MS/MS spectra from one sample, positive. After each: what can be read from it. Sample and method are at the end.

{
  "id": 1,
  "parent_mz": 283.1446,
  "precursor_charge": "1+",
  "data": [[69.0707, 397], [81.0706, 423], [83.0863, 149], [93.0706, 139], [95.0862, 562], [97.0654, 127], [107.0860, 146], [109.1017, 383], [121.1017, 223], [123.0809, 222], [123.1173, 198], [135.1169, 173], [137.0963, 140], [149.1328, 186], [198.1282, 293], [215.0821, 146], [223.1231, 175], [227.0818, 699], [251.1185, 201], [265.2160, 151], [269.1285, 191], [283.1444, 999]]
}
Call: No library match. Formula: undetermined. Small ions: 149.1328 C11H17+, 137.0963 C9H13O+, 135.1169 C10H15+, 123.1173 C9H15+, 123.0809 C8H11O+, 121.1017 C9H13+, 109.1017 C8H13+, 107.0860 C8H11+, 97.0654 C6H9O+, 95.0862 C7H11+. tR 40.9 min.

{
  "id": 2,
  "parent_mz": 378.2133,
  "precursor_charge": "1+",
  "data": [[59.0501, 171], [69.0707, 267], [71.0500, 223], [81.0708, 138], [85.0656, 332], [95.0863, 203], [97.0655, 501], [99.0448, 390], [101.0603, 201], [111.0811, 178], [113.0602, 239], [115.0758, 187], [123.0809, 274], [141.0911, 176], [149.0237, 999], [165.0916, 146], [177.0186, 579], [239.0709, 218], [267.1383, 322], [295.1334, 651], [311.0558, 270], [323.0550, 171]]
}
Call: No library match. Formula: undetermined. Small ions: 165.0916 C10H13O2+, 141.0911 C8H13O2+, 123.0809 C8H11O+, 115.0758 C6H11O2+, 113.0602 C6H9O2+, 111.0811 C7H11O+, 101.0603 C5H9O2+. tR 40.9 min.

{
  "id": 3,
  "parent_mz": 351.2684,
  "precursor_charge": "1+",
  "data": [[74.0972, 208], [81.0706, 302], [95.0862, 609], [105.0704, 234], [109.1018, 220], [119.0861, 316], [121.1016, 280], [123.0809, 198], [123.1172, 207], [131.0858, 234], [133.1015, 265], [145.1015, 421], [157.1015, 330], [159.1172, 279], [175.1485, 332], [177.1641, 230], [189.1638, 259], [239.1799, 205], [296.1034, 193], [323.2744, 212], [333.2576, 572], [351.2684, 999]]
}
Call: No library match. Formula: undetermined. Small ions: 159.1172 C12H15+, 157.1015 C12H13+, 145.1015 C11H13+, 133.1015 C10H13+, 131.0858 C10H11+, 123.1172 C9H15+, 123.0809 C8H11O+, 121.1016 C9H13+, 119.0861 C9H11+, 109.1018 C8H13+, 105.0704 C8H9+. tR 40.8 min.

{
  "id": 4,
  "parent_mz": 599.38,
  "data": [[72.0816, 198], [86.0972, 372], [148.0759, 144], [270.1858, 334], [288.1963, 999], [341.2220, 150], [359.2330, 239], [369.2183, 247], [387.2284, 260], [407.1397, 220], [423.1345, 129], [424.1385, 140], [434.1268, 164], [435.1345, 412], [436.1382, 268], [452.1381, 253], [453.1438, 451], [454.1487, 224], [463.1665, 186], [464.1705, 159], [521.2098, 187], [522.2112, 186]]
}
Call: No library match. Formula: undetermined. tR 40.9 min.

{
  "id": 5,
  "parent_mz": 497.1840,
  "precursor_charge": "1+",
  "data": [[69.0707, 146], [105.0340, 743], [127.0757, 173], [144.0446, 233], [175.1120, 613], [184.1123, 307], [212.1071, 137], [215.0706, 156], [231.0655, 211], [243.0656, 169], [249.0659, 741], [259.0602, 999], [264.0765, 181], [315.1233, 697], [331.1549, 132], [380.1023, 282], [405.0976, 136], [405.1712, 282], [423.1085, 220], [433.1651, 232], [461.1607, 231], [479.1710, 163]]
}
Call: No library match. Formula: undetermined. Small ions: 127.0757 C7H11O2+. tR 40.7 min.

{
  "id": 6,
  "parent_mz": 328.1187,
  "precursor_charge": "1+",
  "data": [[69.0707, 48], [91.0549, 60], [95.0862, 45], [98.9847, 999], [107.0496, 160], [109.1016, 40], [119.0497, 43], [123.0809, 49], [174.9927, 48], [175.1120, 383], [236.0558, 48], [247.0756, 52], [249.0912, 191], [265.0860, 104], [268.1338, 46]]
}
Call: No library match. Formula: undetermined. Small ions: 107.0496 C7H7O+, 91.0549 C7H7+. tR 41.0 min.

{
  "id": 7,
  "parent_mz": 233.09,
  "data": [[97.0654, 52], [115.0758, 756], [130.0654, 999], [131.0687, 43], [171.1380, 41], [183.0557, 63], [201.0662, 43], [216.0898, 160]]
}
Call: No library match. Formula: undetermined. Small ions: 115.0758 C6H11O2+, 97.0654 C6H9O+. tR 40.9 min.

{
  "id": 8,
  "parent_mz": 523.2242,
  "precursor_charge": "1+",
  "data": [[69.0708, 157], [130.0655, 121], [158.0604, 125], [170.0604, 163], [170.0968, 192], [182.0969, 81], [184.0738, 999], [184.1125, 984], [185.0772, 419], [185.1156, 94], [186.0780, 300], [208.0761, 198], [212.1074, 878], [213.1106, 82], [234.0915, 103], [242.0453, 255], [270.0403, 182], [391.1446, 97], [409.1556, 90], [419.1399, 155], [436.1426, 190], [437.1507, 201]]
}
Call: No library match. Formula: undetermined. Small ions: 170.0968 C12H12N+, 130.0655 C9H8N+. tR 40.9 min.

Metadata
Organism: Aspergillus terreus
Instrument: Q Exactive
Study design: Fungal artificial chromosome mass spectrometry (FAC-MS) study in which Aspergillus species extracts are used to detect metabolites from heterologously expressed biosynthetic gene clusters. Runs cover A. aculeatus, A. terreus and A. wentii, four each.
Study: FAC-MS A terreus
